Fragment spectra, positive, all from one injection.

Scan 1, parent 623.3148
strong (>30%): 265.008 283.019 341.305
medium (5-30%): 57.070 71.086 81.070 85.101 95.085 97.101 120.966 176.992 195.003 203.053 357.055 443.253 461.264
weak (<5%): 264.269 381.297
Likely the lipid LPI 18:0 (C27H53O12P, [M+Na]+). Estimated probability 0.89. It comes off at 12.8 min.
Peaks:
m/z 57.070 C4H9+
m/z 71.086 C5H11+
m/z 81.070 C6H9+
m/z 85.101 C6H13+
m/z 95.085 C7H11+
m/z 97.101 C7H13+
m/z 176.992 C3H7NaO5P+
m/z 195.003 C3H9NaO6P+
m/z 203.053 C6H12NaO6+
m/z 265.008 C6H11NaO8P+
m/z 283.019 C6H13NaO9P+
m/z 341.305 C21H41O3+
m/z 357.055 C9H19NaO11P+
m/z 381.297 C21H42NaO4+
m/z 443.253 C21H41NaO6P+
m/z 461.264 C21H43NaO7P+

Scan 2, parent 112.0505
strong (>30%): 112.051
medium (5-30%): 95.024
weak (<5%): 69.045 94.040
[M+H]+ of C4H5N3O; best candidate, uncertain: Cytosine, N=c1ccnc(O)[nH]1. Likely class: Diazines. Estimated probability 0.60. It comes off at 12.9 min.
Chance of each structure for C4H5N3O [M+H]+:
Cytosine, N=c1ccnc(O)[nH]1: 60%
not listed: 40%
Peaks:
m/z 69.045 C3H5N2+ (loss of HNCO)
m/z 94.040 C4H4N3+ (loss of H2O)
m/z 95.024 C4H3N2O+ (loss of NH3)
m/z 112.051 C4H6N3O+ (precursor)

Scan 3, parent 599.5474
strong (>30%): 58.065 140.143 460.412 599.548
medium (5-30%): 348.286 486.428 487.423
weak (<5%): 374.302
Tentative composition C35H67N8+. Estimated probability 0.70. It comes off at 13.0 min.
Chance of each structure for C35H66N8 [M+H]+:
CC(C)(C)CC(C)(C)Nc1nc2nc(n1)N(C1CC(C)(C)NC(C)(C)C1)CCCCCCN2C1CC(C)(C)NC(C)(C)C1: 16%
Cc1nc(NC2CCCCC2)nc(N(CCCCCCN(C)C2CC(C)(C)NC(C)(C)C2)C2CC(C)(C)NC(C)(C)C2)n1: 10%
not listed: 74%
Peaks:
m/z 58.065 C3H8N+
m/z 140.143 C9H18N+
m/z 348.286 C18H34N7+
m/z 374.302 C20H36N7+
m/z 460.412 C26H50N7+
m/z 486.428 C28H52N7+
m/z 487.423 C27H51N8+
m/z 599.548 C35H67N8+ (precursor)

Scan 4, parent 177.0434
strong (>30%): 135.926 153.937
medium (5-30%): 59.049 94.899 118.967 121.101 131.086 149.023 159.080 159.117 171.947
Fragments with one fitting formula: 59.049 C3H7O+. It comes off at 13.0 min.

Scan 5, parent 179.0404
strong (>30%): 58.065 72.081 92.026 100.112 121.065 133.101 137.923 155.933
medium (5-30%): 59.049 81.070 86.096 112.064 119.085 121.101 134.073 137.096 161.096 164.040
Unassigned. It comes off at 13.0 min.

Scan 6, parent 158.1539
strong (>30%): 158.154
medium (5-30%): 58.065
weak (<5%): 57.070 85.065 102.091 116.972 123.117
[M+H]+ of C9H19NO, probably 2,2,6,6-Tetramethyl-4-piperidinol, CC1(C)CC(O)CC(C)(C)N1. Estimated probability 0.77. It comes off at 13.2 min.
Chance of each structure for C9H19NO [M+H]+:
2,2,6,6-Tetramethyl-4-piperidinol, CC1(C)CC(O)CC(C)(C)N1: 77%
not listed: 23%
Peaks:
m/z 57.070 C4H9+
m/z 58.065 C3H8N+
m/z 85.065 C5H9O+ (loss of C4H11N)
m/z 102.091 C5H12NO+ (loss of C4H8)
m/z 123.117 C9H15+ (loss of H2O + NH3)
m/z 158.154 C9H20NO+ (precursor)

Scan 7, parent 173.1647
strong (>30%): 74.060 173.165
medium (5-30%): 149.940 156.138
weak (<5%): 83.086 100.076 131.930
[M+H]+ of C9H20N2O; best candidate, uncertain: 1-hydroxy-2,2,6,6-tetramethylpiperidin-4-amine, CC1(C)CC(N)CC(C)(C)N1O. Likely class: Piperidines. Estimated probability 0.53. It comes off at 13.2 min.
Chance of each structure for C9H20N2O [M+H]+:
1-hydroxy-2,2,6,6-tetramethylpiperidin-4-amine, CC1(C)CC(N)CC(C)(C)N1O: 53%
not listed: 47%
Peaks:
m/z 74.060 C3H8NO+ (loss of C6H13N)
m/z 83.086 C6H11+ (loss of C3H10N2O)
m/z 100.076 C5H10NO+ (loss of C4H11N)
m/z 156.138 C9H18NO+ (loss of NH3)
m/z 173.165 C9H21N2O+ (precursor)

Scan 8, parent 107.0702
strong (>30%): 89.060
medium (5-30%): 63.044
C4H11O3+; most likely C4H10O3 as [M+H]+. No structure assigned. Estimated probability 0.77. It comes off at 13.2 min.
Chance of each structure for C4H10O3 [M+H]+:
Diethylene glycol, OCCOCCO: 41%
1,2,4-Butanetriol, OCCC(O)CO: 16%
3-methoxypropane-1,2-diol, COCC(O)CO: 7%
not listed: 36%
Peaks:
m/z 63.044 C2H7O2+ (loss of C2H4O)
m/z 89.060 C4H9O2+ (loss of H2O)

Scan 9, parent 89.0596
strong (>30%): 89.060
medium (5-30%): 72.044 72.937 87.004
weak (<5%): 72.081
Tentative composition C4H9O2+. Another ion of the same compound would help confirm this. It comes off at 13.3 min.

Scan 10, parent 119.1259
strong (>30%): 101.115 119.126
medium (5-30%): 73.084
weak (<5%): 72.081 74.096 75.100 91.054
Neutral losses: H2O to 101.115, C2H6O to 73.084. It comes off at 13.3 min.

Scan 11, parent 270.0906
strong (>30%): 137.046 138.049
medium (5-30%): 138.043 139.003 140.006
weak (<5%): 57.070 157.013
Ion formula C10H13N4O5+; adduct and structure open. What was isolated is the M+1 isotope of that ion. Estimated probability 0.98. It comes off at 13.3 min.

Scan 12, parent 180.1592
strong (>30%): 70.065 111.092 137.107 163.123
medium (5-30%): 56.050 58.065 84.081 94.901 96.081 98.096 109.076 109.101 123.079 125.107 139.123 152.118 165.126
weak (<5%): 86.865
Not annotated. It comes off at 13.4 min.

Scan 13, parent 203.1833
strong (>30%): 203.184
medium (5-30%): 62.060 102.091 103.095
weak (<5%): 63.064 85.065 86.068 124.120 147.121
Ion formula C11H24NO2+; adduct and structure open. Likely class: Piperidines. What was isolated is the M+1 isotope of that ion. Estimated probability 0.98. It comes off at 13.4 min.

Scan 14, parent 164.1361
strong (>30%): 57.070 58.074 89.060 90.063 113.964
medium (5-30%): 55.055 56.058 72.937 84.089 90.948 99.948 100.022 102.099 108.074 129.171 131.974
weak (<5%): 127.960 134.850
No confident match or formula. It comes off at 13.4 min.

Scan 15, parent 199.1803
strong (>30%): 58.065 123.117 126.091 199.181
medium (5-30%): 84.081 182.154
[M+H]+ of C11H22N2O, probably N-(2,2,6,6-tetramethylpiperidin-4-yl)acetamide, CC(=O)NC1CC(C)(C)NC(C)(C)C1. Estimated probability 0.75. It comes off at 13.4 min.
Chance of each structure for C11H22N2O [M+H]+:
N-(2,2,6,6-tetramethylpiperidin-4-yl)acetamide, CC(=O)NC1CC(C)(C)NC(C)(C)C1: 75%
not listed: 25%
Peaks:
m/z 58.065 C3H8N+
m/z 84.081 C5H10N+ tetrahydropyridinium (piperidine type)
m/z 123.117 C9H15+ (loss of C2H8N2O)
m/z 126.091 C7H12NO+ (loss of C4H11N)
m/z 182.154 C11H20NO+ (loss of NH3)
m/z 199.181 C11H23N2O+ (precursor)

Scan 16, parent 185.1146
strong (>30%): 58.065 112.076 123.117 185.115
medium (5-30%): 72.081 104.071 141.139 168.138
Fragments with one fitting formula: 112.076 C6H10NO+. It comes off at 13.4 min.

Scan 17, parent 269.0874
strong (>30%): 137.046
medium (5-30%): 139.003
[M+H]+ of C10H12N4O5, probably Inosine, O=c1nc[nH]c2c1ncn2C1OC(CO)C(O)C1O. Likely class: Purine nucleosides. Estimated probability 0.74. It comes off at 13.4 min.
Chance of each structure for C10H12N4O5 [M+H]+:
Inosine, O=c1nc[nH]c2c1ncn2C1OC(CO)C(O)C1O: 74%
Allopurinol riboside, OCC1OC(n2ncc3c(O)ncnc32)C(O)C1O: 8%
not listed: 18%
Peaks:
m/z 137.046 C5H5N4O+ (piece *n1cnc2c(=O)nc[nH]c21)

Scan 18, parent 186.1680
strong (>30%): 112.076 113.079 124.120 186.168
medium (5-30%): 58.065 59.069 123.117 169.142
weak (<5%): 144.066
Ion formula C10H21N2O+; adduct and structure open. What was isolated is the M+1 isotope of that ion. It comes off at 13.5 min.

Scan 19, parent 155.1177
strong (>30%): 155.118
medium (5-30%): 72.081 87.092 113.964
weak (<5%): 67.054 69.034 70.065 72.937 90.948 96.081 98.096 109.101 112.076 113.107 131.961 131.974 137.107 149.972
Neutral losses: H2O to 137.107, C2H2O to 113.107. Fragments with one fitting formula: 137.107 C8H13N2+, 113.107 C6H13N2+, 112.076 C6H10NO+, 109.101 C8H13+, 98.096 C6H12N+, 96.081 C6H10N+, 87.092 C4H11N2+, 72.081 C4H10N+, 70.065 C4H8N+, 69.034 C4H5O+, 67.054 C5H7+. It comes off at 13.6 min.

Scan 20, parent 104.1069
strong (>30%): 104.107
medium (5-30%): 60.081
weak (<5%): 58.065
[M]+ of C5H14NO, probably Choline, C[N+](C)(C)CCO. Estimated probability 0.74. It comes off at 13.7 min.
Chance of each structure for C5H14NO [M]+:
Choline, C[N+](C)(C)CCO: 74%
not listed: 26%
Peaks:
m/z 58.065 C3H8N+ dimethyliminium
m/z 60.081 C3H10N+ protonated trimethylamine
m/z 104.107 C5H14NO+ (precursor)

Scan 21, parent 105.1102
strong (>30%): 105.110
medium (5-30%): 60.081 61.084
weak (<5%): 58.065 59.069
Ion formula C5H14NO+; adduct and structure open. What was isolated is the M+1 isotope of that ion. It comes off at 13.8 min.

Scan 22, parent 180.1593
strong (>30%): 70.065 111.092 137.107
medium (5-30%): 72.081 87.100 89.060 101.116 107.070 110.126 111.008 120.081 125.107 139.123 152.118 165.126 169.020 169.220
Fragments with one fitting formula: 107.070 C4H11O3+. It comes off at 13.9 min.

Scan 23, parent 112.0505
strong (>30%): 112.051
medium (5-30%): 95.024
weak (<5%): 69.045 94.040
[M+H]+ of C4H5N3O; probably Cytosine, N=c1ccnc(O)[nH]1 or a near isomer. Likely class: Diazines. Estimated probability 0.74. It comes off at 14.0 min.
Chance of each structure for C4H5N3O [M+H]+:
Cytosine, N=c1ccnc(O)[nH]1: 45%
not listed: 55%
Peaks:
m/z 69.045 C3H5N2+ (loss of HNCO)
m/z 94.040 C4H4N3+ (loss of H2O)
m/z 95.024 C4H3N2O+ (loss of NH3)
m/z 112.051 C4H6N3O+ (precursor)

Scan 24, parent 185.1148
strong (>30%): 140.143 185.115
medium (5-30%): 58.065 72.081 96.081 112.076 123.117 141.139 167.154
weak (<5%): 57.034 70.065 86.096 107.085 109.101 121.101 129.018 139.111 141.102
Fragments with one fitting formula: 141.102 C7H13N2O+, 112.076 C6H10NO+. It comes off at 14.0 min.

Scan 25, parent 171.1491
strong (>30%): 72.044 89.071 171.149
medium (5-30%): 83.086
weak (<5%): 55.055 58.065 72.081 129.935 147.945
C9H19N2O+; most likely C9H18N2O as [M+H]+. No structure assigned. Estimated probability 0.90. It comes off at 14.0 min.
Chance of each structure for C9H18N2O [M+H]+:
3-Cyclohexyl-1,1-dimethylurea, CN(C)C(=O)NC1CCCCC1: 28%
not listed: 72%
Peaks:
m/z 55.055 C4H7+
m/z 58.065 C3H8N+
m/z 72.044 C3H6NO+ (loss of C6H13N)
m/z 72.081 C4H10N+ (loss of C5H9NO)
m/z 83.086 C6H11+ (loss of C3H8N2O)
m/z 89.071 C3H9N2O+ (loss of C6H10)
m/z 171.149 C9H19N2O+ (precursor)

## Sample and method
Species: Mus musculus
Mass spectrometer: Thermo Exactive Plus Orbitrap
Method: HILIC, positive mode
Treatment: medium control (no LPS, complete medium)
Genotype: wild type
Material: bone marrow-derived macrophages
Time: 9 h
Sample: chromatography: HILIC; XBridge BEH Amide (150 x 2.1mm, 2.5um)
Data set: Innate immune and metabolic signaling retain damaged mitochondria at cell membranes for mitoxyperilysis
